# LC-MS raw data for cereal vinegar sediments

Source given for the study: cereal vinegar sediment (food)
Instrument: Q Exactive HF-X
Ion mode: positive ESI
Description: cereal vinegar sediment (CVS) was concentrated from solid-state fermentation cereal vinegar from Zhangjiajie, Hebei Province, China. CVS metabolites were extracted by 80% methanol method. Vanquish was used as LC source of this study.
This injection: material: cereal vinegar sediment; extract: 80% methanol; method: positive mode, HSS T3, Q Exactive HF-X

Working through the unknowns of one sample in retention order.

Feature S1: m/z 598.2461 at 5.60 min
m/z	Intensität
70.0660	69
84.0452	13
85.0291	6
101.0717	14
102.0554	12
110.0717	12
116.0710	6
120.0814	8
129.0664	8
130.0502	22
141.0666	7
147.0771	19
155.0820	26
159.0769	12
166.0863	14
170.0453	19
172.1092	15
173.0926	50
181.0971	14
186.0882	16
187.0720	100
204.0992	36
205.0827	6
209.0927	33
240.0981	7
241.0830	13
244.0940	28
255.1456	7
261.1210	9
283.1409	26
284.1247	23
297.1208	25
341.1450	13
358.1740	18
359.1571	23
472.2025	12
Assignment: By mass alone: 173.0926 C7H13N2O3+, 172.1092 C7H14N3O2+, 159.0769 C6H11N2O3+, 155.0820 C7H11N2O2+, 147.0771 C5H11N2O3+, 141.0666 C6H9N2O2+, 130.0502 C5H8NO3+, 129.0664 C5H9N2O2+, 120.0814 C8H10N+, 116.0710 C5H10NO2+, 110.0717 C5H8N3+, 102.0554 C4H8NO2+, 101.0717 C4H9N2O+, 85.0291 C4H5O2+, 84.0452 C4H6NO+, 70.0660 C4H8N+.

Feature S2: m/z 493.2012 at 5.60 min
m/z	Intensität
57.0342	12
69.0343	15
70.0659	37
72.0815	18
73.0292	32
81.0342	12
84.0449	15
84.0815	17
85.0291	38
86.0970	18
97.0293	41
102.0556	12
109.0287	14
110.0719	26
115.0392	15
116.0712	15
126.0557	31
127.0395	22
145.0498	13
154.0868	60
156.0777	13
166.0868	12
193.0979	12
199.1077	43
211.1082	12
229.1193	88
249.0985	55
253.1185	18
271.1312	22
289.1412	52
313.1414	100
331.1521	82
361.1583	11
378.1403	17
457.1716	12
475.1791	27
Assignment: By mass alone: 156.0777 C6H10N3O2+, 154.0868 C8H12NO2+, 127.0395 C6H7O3+, 126.0557 C6H8NO2+, 116.0712 C5H10NO2+, 115.0392 C5H7O3+, 110.0719 C5H8N3+, 109.0287 C6H5O2+, 102.0556 C4H8NO2+, 97.0293 C5H5O2+, 86.0970 C5H12N+, 85.0291 C4H5O2+, 84.0815 C5H10N+, 84.0449 C4H6NO+, 81.0342 C5H5O+, 73.0292 C3H5O2+, 72.0815 C4H10N+, 70.0659 C4H8N+, 69.0343 C4H5O+, 57.0342 C3H5O+.

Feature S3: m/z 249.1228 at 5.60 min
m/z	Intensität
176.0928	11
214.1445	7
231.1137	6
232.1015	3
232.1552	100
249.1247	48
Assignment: Best ion formula, uncertain: C13H17N2O3+. This scan alone may not settle the call. Much of the strong signal is not assigned to this ion.

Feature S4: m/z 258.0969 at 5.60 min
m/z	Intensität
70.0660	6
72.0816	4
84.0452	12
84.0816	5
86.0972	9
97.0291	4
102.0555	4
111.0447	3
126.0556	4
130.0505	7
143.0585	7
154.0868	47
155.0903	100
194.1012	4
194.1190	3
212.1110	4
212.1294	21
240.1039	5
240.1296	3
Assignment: C11H16NO6+; most likely C11H15NO6 as [M+H]+. No structure assigned.

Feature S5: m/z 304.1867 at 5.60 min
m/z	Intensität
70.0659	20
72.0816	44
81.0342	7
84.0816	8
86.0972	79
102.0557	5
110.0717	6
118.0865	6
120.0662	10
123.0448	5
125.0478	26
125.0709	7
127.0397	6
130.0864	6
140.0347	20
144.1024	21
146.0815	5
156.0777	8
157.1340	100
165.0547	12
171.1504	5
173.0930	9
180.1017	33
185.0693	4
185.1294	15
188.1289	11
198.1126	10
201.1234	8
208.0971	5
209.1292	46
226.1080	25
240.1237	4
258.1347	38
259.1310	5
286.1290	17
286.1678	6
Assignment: Best ion formula, uncertain: C13H26N3O5+. This scan alone may not settle the call.
Possible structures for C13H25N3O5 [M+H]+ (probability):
  Thr-Leu-Ala, CC(C)CC(NC(=O)C(N)C(C)O)C(=O)NC(C)C(=O)O: 18%
  Thr-Ile-Ala, CCC(C)C(NC(=O)C(N)C(C)O)C(=O)NC(C)C(=O)O: 8%
  something else: 74%
Annotated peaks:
  m/z 70.0659 C4H8N+
  m/z 72.0816 C4H10N+
  m/z 81.0342 C5H5O+
  m/z 84.0816 C5H10N+
  m/z 86.0972 C5H12N+
  m/z 102.0557 C4H8NO2+
  m/z 110.0717 C5H8N3+
  m/z 118.0865 C5H12NO2+
  m/z 120.0662 C4H10NO3+
  m/z 123.0448 C7H7O2+
  m/z 125.0478 C6H7NO2+•
  m/z 125.0709 C6H9N2O+
  m/z 127.0397 C6H7O3+
  m/z 130.0864 C6H12NO2+
  m/z 140.0347 C6H6NO3+
  m/z 144.1024 C7H14NO2+
  m/z 146.0815 C6H12NO3+
  m/z 156.0777 C6H10N3O2+
  m/z 157.1340 C8H17N2O+
  m/z 165.0547 C9H9O3+
  m/z 171.1504 C9H19N2O+
  m/z 173.0930 C7H13N2O3+
  m/z 180.1017 C10H14NO2+
  m/z 185.1294 C9H17N2O2+
  m/z 188.1289 C9H18NO3+
  m/z 198.1126 C10H16NO3+
  m/z 201.1234 C9H17N2O3+
  m/z 208.0971 C11H14NO3+ (C2H12N2O2 lost)
  m/z 209.1292 C11H17N2O2+ (C2H9NO3 lost)
  m/z 226.1080 C11H16NO4+ (C2H10N2O lost)
  m/z 240.1237 C12H18NO4+ (CH8N2O lost)
  m/z 258.1347 C12H20NO5+ (CH6N2 lost)
  m/z 259.1310 C11H19N2O5+ (C2H7N lost)

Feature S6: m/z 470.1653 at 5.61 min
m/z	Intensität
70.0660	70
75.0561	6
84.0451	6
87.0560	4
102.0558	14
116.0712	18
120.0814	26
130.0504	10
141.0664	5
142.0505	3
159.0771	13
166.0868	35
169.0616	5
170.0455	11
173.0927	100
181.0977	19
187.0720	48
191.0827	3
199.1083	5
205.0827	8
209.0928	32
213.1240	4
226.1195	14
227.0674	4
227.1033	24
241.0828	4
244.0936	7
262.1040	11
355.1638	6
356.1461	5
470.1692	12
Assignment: By mass alone: 173.0927 C7H13N2O3+, 170.0455 C7H8NO4+, 159.0771 C6H11N2O3+, 141.0664 C6H9N2O2+, 130.0504 C5H8NO3+, 120.0814 C8H10N+, 116.0712 C5H10NO2+, 102.0558 C4H8NO2+, 84.0451 C4H6NO+, 75.0561 C2H7N2O+, 70.0660 C4H8N+.

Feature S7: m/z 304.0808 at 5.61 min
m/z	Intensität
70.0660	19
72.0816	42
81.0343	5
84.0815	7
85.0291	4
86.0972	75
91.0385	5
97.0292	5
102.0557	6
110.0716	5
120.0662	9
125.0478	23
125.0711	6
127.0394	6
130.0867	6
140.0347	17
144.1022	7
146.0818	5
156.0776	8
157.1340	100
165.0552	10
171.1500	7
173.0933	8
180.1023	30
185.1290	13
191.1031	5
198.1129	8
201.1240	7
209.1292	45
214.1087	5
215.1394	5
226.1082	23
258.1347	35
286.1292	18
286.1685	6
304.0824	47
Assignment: By mass alone: 173.0933 C7H13N2O3+, 156.0776 C6H10N3O2+, 144.1022 C7H14NO2+, 140.0347 C6H6NO3+, 130.0867 C6H12NO2+, 127.0394 C6H7O3+, 125.0711 C6H9N2O+, 120.0662 C4H10NO3+, 110.0716 C5H8N3+, 102.0557 C4H8NO2+, 86.0972 C5H12N+, 84.0815 C5H10N+, 72.0816 C4H10N+, 70.0660 C4H8N+.

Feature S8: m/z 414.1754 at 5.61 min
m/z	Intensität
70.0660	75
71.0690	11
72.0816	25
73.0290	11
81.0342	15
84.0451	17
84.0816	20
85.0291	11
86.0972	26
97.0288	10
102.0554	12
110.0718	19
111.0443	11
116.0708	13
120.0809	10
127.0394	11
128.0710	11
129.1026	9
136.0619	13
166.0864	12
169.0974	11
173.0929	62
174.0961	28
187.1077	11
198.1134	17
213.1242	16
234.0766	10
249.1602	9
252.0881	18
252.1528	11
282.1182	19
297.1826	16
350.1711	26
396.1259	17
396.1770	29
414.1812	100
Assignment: By mass alone: 173.0929 C7H13N2O3+, 129.1026 C6H13N2O+, 128.0710 C6H10NO2+, 127.0394 C6H7O3+, 120.0809 C8H10N+, 116.0708 C5H10NO2+, 111.0443 C6H7O2+, 110.0718 C5H8N3+, 102.0554 C4H8NO2+, 97.0288 C5H5O2+, 86.0972 C5H12N+, 85.0291 C4H5O2+, 84.0816 C5H10N+, 84.0451 C4H6NO+, 81.0342 C5H5O+, 73.0290 C3H5O2+, 72.0816 C4H10N+, 70.0660 C4H8N+.

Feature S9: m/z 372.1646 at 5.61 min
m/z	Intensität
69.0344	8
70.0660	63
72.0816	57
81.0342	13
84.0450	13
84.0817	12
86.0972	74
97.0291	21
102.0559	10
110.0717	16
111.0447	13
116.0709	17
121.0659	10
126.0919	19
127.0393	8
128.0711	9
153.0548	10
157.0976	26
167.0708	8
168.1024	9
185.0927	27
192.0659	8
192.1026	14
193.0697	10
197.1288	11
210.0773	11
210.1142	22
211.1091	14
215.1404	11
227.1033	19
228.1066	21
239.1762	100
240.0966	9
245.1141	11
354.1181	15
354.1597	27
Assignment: Losses from the precursor: C6H10O5 to 210.1142, C6H12O6 to 192.1026. By mass alone: 157.0976 C7H13N2O2+, 128.0711 C6H10NO2+, 127.0393 C6H7O3+, 126.0919 C7H12NO+, 121.0659 C8H9O+, 116.0709 C5H10NO2+, 111.0447 C6H7O2+, 110.0717 C5H8N3+, 102.0559 C4H8NO2+, 97.0291 C5H5O2+, 86.0972 C5H12N+, 84.0817 C5H10N+, 84.0450 C4H6NO+, 81.0342 C5H5O+, 72.0816 C4H10N+, 70.0660 C4H8N+, 69.0344 C4H5O+.

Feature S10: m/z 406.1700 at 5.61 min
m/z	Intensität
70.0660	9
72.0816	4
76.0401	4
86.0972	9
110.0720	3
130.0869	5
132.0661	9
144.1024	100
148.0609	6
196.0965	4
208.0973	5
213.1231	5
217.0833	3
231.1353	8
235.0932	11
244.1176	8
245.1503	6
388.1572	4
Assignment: C17H28NO10+; most likely C17H27NO10 as [M+H]+. No structure assigned.
Annotated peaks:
  m/z 70.0660 C4H8N+
  m/z 86.0972 C5H12N+
  m/z 130.0869 C6H12NO2+
  m/z 132.0661 C5H10NO3+
  m/z 144.1024 C7H14NO2+
  m/z 148.0609 C5H10NO4+
  m/z 208.0973 C11H14NO3+

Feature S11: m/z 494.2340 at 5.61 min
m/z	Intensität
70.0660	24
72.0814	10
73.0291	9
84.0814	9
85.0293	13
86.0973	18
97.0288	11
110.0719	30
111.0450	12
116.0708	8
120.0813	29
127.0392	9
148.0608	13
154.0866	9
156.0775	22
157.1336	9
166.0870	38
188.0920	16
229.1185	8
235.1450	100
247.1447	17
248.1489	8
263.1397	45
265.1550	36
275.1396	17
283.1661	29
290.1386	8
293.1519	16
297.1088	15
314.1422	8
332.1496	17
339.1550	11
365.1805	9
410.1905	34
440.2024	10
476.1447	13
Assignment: By mass alone: 156.0775 C6H10N3O2+, 154.0866 C8H12NO2+, 127.0392 C6H7O3+, 120.0813 C8H10N+, 116.0708 C5H10NO2+, 111.0450 C6H7O2+, 110.0719 C5H8N3+, 97.0288 C5H5O2+, 86.0973 C5H12N+, 85.0293 C4H5O2+, 84.0814 C5H10N+, 73.0291 C3H5O2+, 72.0814 C4H10N+, 70.0660 C4H8N+.

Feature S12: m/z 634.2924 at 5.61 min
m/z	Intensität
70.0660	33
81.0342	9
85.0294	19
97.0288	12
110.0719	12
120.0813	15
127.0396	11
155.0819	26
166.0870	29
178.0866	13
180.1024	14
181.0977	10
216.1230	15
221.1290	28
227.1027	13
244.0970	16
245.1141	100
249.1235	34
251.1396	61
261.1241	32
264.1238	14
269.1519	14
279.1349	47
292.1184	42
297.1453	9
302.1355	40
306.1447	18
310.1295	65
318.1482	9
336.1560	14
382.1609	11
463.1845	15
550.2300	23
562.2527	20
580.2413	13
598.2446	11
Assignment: By mass alone: 155.0819 C7H11N2O2+, 127.0396 C6H7O3+, 120.0813 C8H10N+, 110.0719 C5H8N3+, 97.0288 C5H5O2+, 81.0342 C5H5O+, 70.0660 C4H8N+.

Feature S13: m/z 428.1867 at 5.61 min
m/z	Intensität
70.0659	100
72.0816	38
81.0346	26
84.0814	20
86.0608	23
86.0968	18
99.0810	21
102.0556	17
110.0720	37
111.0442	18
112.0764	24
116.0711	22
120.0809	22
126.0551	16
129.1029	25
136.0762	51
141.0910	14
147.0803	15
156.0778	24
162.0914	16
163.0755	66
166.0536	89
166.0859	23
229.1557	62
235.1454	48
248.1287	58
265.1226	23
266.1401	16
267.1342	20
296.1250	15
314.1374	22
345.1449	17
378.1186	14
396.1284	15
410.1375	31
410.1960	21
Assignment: By mass alone: 156.0778 C6H10N3O2+, 136.0762 C8H10NO+, 129.1029 C6H13N2O+, 126.0551 C6H8NO2+, 120.0809 C8H10N+, 116.0711 C5H10NO2+, 112.0764 C6H10NO+, 111.0442 C6H7O2+, 110.0720 C5H8N3+, 102.0556 C4H8NO2+, 99.0810 C6H11O+, 86.0968 C5H12N+, 86.0608 C4H8NO+, 84.0814 C5H10N+, 72.0816 C4H10N+, 70.0659 C4H8N+.

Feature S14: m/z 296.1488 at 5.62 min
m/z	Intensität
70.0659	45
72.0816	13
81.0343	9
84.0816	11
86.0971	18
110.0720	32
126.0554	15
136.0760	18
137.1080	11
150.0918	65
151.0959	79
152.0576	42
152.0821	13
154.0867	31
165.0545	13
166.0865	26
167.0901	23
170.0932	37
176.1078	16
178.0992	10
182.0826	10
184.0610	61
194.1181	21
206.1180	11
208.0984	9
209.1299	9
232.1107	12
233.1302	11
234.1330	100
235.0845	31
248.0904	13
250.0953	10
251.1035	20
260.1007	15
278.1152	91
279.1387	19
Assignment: C15H22NO5+; most likely C15H21NO5 as [M+H]+. No structure assigned.
Annotated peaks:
  m/z 70.0659 C4H8N+
  m/z 72.0816 C4H10N+
  m/z 81.0343 C5H5O+
  m/z 84.0816 C5H10N+
  m/z 86.0971 C5H12N+
  m/z 126.0554 C6H8NO2+
  m/z 136.0760 C8H10NO+
  m/z 150.0918 C9H12NO+
  m/z 154.0867 C8H12NO2+
  m/z 165.0545 C9H9O3+
  m/z 166.0865 C9H12NO2+
  m/z 176.1078 C11H14NO+
  m/z 178.0992 C11H14O2+•
  m/z 182.0826 C9H12NO3+
  m/z 184.0610 C8H10NO4+
  m/z 194.1181 C11H16NO2+
  m/z 206.1180 C12H16NO2+ (C3H6O3 lost)
  m/z 208.0984 C11H14NO3+ (C4H8O2 lost)
  m/z 232.1107 C14H16O3+•
  m/z 235.0845 C12H13NO4+•
  m/z 278.1152 C15H18O5+•

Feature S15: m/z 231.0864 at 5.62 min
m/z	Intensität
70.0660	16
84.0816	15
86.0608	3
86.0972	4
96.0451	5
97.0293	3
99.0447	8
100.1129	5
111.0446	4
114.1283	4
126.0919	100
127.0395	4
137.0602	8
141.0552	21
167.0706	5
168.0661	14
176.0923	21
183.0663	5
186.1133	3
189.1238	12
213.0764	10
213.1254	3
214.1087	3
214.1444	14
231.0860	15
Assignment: Losses from the precursor: H2O to 213.0764. By mass alone: 168.0661 C8H10NO3+, 141.0552 C7H9O3+, 126.0919 C7H12NO+, 99.0447 C5H7O2+, 96.0451 C5H6NO+, 84.0816 C5H10N+, 70.0660 C4H8N+.

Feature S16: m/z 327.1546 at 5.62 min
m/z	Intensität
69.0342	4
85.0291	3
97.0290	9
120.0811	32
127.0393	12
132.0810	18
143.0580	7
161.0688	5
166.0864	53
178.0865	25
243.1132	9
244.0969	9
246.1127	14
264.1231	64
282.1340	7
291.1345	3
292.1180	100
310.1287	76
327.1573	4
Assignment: C15H23N2O6+; most likely C15H22N2O6 as [M+H]+. No structure assigned.
